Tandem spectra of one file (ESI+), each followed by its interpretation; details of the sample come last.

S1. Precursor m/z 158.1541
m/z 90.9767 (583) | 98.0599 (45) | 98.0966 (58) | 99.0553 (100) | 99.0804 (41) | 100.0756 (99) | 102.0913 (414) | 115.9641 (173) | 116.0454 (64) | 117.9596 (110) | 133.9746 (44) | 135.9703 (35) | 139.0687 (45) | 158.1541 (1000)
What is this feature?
Ion C9H20NO+, likely [M+H]+ of C9H19NO; structure open. Elutes at 569 s.

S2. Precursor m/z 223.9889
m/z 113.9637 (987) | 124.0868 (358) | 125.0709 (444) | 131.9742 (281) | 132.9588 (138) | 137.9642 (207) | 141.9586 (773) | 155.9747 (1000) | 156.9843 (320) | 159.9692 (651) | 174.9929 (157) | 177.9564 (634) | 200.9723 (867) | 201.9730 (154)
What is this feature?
Reads as inorganic or metal-containing ion. (p = 0.80). Elutes at 569 s.

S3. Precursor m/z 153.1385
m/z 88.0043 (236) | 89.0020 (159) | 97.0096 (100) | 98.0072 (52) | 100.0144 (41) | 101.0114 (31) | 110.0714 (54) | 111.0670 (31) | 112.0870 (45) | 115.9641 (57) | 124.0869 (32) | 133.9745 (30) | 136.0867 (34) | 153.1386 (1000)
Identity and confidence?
Tentative composition C9H17N2+. This ion alone may not settle the call. Elutes at 565 s.

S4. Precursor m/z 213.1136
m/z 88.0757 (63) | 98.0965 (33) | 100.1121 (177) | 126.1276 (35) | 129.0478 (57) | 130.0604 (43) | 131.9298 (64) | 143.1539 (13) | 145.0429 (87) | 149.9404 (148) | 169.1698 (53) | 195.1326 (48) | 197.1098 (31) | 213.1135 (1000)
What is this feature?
No formula scored well. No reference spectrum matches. Elutes at 571 s.

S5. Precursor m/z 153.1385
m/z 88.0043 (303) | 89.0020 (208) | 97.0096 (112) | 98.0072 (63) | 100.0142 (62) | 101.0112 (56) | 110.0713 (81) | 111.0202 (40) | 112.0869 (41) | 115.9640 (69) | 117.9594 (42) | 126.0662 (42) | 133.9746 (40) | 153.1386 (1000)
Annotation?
Tentative composition C9H17N2+. This ion alone may not settle the call. Elutes at 571 s.

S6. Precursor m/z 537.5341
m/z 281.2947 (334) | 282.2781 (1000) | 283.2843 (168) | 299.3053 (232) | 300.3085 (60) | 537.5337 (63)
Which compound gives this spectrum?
[M+H]+ of C34H68N2O2; a weak lead is N-[2-(hexadecanoylamino)ethyl]hexadecanamide, CCCCCCCCCCCCCCCC(=O)NCCNC(=O)CCCCCCCCCCCCCCC or something close to it. Likely class: Fatty Acyls. (p = 0.51). Elutes at 574 s.
Possible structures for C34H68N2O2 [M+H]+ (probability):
  N-[2-(hexadecanoylamino)ethyl]hexadecanamide, CCCCCCCCCCCCCCCC(=O)NCCNC(=O)CCCCCCCCCCCCCCC, p=0.49
  not listed, p=0.51
Annotated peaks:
  m/z 281.2947 C18H37N2+
  m/z 282.2781 C18H36NO+
  m/z 299.3053 C18H39N2O+
  m/z 537.5337 precursor

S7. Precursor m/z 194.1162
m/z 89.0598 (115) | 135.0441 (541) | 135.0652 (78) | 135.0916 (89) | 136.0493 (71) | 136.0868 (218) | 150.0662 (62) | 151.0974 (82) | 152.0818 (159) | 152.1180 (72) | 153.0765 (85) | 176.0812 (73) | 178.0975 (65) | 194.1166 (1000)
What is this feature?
Tentative composition C11H16NO2+. This scan alone may not settle the call. Elutes at 571 s.

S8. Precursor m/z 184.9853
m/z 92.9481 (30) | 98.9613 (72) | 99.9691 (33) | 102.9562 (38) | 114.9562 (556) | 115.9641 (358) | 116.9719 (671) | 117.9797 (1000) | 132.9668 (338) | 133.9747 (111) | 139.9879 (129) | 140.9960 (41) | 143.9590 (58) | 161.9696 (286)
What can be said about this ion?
Reads as inorganic or metal-containing ion. (p = 0.80). Elutes at 575 s.

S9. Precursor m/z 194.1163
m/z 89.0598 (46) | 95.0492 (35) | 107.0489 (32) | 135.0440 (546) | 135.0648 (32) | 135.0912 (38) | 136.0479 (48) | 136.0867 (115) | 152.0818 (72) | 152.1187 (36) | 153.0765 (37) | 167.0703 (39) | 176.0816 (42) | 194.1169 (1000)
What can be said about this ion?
Tentative composition C11H16NO2+. This scan alone may not settle the call. (p = 0.86). Elutes at 565 s.
Annotated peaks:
  m/z 95.0492 C6H7O+ loss of C5H9NO
  m/z 107.0489 C7H7O+ loss of C4H9NO
  m/z 135.0440 C8H7O2+ loss of C3H9N
  m/z 194.1169 precursor

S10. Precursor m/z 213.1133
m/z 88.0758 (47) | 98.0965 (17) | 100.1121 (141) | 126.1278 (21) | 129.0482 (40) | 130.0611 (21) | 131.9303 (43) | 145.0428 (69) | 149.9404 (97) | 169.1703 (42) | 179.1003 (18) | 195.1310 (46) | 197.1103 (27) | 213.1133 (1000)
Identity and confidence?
The ion is C12H13N4+. This ion alone may not settle the call. Elutes at 565 s.

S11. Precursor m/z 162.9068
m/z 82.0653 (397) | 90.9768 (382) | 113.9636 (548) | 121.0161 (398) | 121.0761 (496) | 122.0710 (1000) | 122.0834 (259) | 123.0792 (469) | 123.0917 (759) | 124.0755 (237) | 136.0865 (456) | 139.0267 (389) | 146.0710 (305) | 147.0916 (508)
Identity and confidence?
No formula scored well. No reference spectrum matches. Elutes at 566 s.

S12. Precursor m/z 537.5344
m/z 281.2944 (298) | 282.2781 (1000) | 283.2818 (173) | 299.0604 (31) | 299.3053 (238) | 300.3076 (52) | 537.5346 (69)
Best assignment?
[M+H]+ of C34H68N2O2; a weak lead is N-[2-(hexadecanoylamino)ethyl]hexadecanamide, CCCCCCCCCCCCCCCC(=O)NCCNC(=O)CCCCCCCCCCCCCCC or something close to it. Likely class: Fatty Acyls. (p = 0.51). Elutes at 568 s.
Possible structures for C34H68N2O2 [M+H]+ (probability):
  N-[2-(hexadecanoylamino)ethyl]hexadecanamide, CCCCCCCCCCCCCCCC(=O)NCCNC(=O)CCCCCCCCCCCCCCC, p=0.49
  not listed, p=0.51
Annotated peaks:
  m/z 281.2944 C18H37N2+
  m/z 282.2781 C18H36NO+
  m/z 299.3053 C18H39N2O+
  m/z 537.5346 precursor

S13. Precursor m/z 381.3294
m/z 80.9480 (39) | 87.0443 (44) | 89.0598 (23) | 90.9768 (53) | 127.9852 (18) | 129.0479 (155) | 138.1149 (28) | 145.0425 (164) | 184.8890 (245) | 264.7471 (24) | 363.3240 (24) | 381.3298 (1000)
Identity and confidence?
Tentative composition C19H45N2O5+. This ion alone may not settle the call. Elutes at 567 s.

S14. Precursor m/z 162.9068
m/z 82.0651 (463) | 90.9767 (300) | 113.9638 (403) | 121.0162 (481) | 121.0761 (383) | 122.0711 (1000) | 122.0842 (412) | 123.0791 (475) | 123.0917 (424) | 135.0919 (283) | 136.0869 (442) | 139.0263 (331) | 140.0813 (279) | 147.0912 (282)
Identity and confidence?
No formula scored well. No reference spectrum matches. Elutes at 572 s.

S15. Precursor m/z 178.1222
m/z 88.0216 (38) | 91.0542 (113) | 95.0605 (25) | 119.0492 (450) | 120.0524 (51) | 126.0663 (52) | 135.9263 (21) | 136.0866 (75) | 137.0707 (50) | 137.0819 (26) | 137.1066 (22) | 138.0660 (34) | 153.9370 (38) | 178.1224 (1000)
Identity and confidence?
The ion is C11H16NO+. This scan alone may not settle the call. (p = 0.94). Elutes at 575 s.
Annotated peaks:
  m/z 91.0542 C7H7+ loss of C4H9NO
  m/z 119.0492 C8H7O+ loss of C3H9N
  m/z 178.1224 precursor

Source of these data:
Instrument: Q Exactive
Study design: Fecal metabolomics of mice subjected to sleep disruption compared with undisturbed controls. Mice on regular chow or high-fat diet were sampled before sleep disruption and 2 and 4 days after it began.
Run type: blank
Dataset: ONR MouseStudy
